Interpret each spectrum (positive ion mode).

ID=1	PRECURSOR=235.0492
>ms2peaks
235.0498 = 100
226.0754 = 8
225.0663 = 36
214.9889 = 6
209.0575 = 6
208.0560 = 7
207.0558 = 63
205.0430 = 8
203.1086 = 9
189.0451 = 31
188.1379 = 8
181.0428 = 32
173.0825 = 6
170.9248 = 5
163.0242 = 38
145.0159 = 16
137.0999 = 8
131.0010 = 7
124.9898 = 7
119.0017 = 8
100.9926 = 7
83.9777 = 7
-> Reads as metal adduct ion. Confidence 0.86. RT = 64 s

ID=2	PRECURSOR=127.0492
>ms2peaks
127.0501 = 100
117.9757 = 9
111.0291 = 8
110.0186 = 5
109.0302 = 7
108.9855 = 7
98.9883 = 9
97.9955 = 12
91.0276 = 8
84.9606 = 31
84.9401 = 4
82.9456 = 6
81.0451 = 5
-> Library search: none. No formula scored well. Neutral losses: 2 H2O to 91.0276. Small ions: 81.0451 C4H5N2+. RT = 44 s

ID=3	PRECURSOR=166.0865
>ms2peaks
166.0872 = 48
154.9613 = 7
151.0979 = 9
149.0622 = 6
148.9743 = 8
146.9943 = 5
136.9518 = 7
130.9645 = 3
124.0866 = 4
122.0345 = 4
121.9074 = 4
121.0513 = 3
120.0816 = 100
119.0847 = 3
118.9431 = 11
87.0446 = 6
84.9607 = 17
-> Ion formula C9H12NO2+; adduct and structure open. This scan alone may not settle the call. RT = 66 s

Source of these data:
Organism or sample type: Homo sapiens
Instrument: maXis impact HD
Study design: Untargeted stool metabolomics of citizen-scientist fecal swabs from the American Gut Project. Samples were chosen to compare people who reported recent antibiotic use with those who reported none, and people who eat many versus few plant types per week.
Extract: 90% ethanol-water
Method: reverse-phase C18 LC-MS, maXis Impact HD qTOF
Material: stool (fecal swab)
Title: American Gut Phase 1 - Metabolomics
